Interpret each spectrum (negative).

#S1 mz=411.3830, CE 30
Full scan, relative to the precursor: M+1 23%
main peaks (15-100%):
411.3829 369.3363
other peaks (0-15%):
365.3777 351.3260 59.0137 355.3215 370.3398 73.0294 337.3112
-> Composition C26H51O3-; not identified further. Likely class: Fatty Acyls. This scan alone may not settle the call. Observed at 409 s.
Assigned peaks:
m/z 411.3829 C26H51O3- precursor
m/z 369.3363 C23H45O3-
m/z 365.3777 C25H49O-
m/z 355.3215 C22H43O3-
m/z 351.3260 C23H43O2-
m/z 59.0137 C2H3O2-

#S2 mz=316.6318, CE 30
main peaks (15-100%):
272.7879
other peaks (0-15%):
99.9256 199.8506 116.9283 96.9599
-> Reads as inorganic or metal-containing ion. The spectrum may be mixed. Observed at 449 s.

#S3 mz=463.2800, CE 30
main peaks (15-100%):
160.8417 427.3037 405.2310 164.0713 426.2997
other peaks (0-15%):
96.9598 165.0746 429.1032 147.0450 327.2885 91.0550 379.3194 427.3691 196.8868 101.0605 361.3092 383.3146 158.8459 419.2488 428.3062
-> Composition C27H41ClNO3-; not identified further. The selected precursor is its M+1 isotope peak. The spectrum may be mixed. Observed at 401 s.

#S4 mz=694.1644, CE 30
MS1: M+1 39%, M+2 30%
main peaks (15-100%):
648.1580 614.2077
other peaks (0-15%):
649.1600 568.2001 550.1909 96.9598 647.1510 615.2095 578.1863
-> Mass differences fit CH2O2 to 648.1580, SO3 to 614.2077. Observed at 452 s.

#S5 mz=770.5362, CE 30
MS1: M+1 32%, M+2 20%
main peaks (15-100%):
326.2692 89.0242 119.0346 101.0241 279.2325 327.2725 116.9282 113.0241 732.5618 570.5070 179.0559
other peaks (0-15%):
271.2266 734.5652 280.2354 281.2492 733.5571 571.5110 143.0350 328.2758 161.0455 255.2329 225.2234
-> Small ions: 161.0455 C6H9O5-, 143.0350 C6H7O4-, 119.0346 C4H7O4-, 113.0241 C5H5O3-, 101.0241 C4H5O3-, 89.0242 C3H5O3-. Observed at 406 s.

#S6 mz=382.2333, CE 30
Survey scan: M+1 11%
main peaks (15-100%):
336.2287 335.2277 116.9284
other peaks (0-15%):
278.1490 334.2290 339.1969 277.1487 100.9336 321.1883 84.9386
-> Mass differences fit CH2O2 to 336.2287. Formula candidates: C19H32N3O5- (score 0.30, explains 26%). Observed at 414 s.

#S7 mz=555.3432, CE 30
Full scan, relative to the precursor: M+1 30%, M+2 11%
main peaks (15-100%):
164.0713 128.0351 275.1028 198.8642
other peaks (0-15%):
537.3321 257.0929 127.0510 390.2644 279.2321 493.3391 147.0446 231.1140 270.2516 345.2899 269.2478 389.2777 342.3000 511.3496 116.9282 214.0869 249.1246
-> Mass differences fit H2O to 537.3321. Formula candidates: C32H47N2O6- (score 0.73, explains 85%). The first would be C32H48N2O6 as [M-H]-. Assuming C32H47N2O6-: fragments: 537.3321 C32H45N2O5-, 390.2644 C23H36NO4-, 345.2899 C22H37N2O-, 279.2321 C18H31O2-, 275.1028 C14H15N2O4-, 269.2478 C17H33O2-, 257.0929 C14H13N2O3-, 231.1140 C13H15N2O2-, 164.0713 C9H10NO2-, 147.0446 C9H7O2-, 128.0351 C5H6NO3-, 127.0510 C5H7N2O2-. Observed at 360 s.

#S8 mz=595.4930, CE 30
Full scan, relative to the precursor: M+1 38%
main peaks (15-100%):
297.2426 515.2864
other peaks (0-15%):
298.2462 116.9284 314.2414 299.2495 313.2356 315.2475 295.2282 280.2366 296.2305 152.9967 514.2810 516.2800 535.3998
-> Best ion formula, uncertain: C36H67O6-. Another ion of the same compound would help confirm this. Observed at 348 s.
Assigned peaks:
m/z 297.2426 C18H33O3-

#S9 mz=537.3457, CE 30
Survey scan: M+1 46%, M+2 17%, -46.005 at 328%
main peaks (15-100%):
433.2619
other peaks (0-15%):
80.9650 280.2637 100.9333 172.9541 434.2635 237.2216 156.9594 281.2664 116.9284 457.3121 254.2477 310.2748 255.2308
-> Formula candidates: C27H53O8S- (score 0.16, explains 49%). Observed at 408 s.

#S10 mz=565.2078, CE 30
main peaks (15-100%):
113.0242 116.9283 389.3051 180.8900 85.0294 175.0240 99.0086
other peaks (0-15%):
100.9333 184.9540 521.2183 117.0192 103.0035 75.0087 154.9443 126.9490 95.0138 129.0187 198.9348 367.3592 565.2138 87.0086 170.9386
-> Small ions: 117.0192 C4H5O4-, 113.0242 C5H5O3-, 103.0035 C3H3O4-, 99.0086 C4H3O3-, 95.0138 C5H3O2-, 87.0086 C3H3O3-, 85.0294 C4H5O2-, 75.0087 C2H3O3-. The spectrum may be mixed. Observed at 355 s.

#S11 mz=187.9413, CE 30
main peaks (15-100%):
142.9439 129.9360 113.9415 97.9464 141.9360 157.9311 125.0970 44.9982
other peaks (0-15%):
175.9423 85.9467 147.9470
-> Reads as inorganic or metal-containing ion. Observed at 441 s.

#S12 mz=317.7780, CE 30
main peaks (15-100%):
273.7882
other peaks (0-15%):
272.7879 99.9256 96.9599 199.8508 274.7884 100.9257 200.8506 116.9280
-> Reads as inorganic or metal-containing ion. Observed at 448 s.

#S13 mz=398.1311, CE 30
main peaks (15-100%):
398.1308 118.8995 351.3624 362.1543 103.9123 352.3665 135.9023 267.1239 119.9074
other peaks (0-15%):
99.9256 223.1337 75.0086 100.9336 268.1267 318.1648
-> Mass differences fit HCl to 362.1543. Small ions: 75.0086 C2H3O3-. The spectrum may be mixed. Observed at 408 s.

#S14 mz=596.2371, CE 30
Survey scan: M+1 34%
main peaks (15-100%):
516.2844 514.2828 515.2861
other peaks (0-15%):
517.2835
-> Best ion formula, uncertain: C26H44NO10S2-. The selected precursor is its M+2 isotope peak. Observed at 453 s.

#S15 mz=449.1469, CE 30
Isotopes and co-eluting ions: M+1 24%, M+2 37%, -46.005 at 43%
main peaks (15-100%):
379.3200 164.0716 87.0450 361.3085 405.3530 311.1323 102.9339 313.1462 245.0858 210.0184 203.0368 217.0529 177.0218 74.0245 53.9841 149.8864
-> Small ions: 87.0450 C4H7O2-, 74.0245 C2H4NO2-. Observed at 382 s.

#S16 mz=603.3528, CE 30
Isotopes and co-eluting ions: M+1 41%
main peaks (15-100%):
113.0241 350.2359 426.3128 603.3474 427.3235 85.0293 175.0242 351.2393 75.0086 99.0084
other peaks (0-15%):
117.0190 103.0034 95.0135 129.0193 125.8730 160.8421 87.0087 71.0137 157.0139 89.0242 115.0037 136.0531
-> Small ions: 157.0139 C6H5O5-, 129.0193 C5H5O4-, 117.0190 C4H5O4-, 113.0241 C5H5O3-, 103.0034 C3H3O4-, 99.0084 C4H3O3-, 95.0135 C5H3O2-, 87.0087 C3H3O3-, 85.0293 C4H5O2-, 75.0086 C2H3O3-, 71.0137 C3H3O2-. Observed at 342 s.

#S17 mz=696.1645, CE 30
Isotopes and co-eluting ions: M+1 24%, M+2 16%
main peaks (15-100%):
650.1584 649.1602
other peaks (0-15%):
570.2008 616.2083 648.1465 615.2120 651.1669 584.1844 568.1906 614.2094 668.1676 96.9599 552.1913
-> Mass differences fit CH2O2 to 650.1584, SO3 to 616.2083. Observed at 453 s.

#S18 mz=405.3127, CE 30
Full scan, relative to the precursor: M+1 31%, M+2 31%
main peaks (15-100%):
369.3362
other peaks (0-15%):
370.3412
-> Best ion formula, uncertain: C23H46ClO3-. Observed at 411 s.
Assigned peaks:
m/z 369.3362 C23H45O3-

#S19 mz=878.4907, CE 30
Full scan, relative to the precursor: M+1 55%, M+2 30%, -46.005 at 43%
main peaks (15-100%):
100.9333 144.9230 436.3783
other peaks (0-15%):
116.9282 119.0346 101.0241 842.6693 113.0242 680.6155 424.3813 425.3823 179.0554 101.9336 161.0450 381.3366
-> Small ions: 119.0346 C4H7O4-, 113.0242 C5H5O3-, 101.0241 C4H5O3-. Observed at 405 s.

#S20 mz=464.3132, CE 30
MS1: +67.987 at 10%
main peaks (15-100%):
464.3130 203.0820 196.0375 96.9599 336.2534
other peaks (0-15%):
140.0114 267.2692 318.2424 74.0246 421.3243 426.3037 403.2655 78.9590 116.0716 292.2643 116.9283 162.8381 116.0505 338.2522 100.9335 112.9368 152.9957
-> Composition C23H47NO6P-; not identified further. Likely class: Glycerophospholipids. This scan alone may not settle the call. Observed at 385 s.
Assigned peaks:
m/z 464.3130 C23H47NO6P- precursor
m/z 336.2534 C20H34NO3-
m/z 318.2424 C20H32NO2-
m/z 292.2643 C19H34NO-
m/z 267.2692 C18H35O-
m/z 196.0375 C5H11NO5P-
m/z 152.9957 C3H6O5P-
m/z 140.0114 C2H7NO4P-
m/z 116.0716 C5H10NO2-
m/z 116.0505 C8H6N-
m/z 78.9590 O3P-
m/z 74.0246 C2H4NO2-

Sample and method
Organism: Mus musculus
Instrument: Thermo Orbitrap Exploris 120
Preparation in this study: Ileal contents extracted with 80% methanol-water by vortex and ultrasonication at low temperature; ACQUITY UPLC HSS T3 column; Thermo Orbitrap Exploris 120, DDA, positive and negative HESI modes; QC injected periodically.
Strain: C57BL/6J
Material: ileal contents
Treatment: sodium fluoride (gavage)
Dose: 12 mg/kg
Time: 8 weeks
Extract: 80% methanol-water
Dataset: High fluoride exposure disrupts the intestinal microbiota and induces intestinal barrier damage
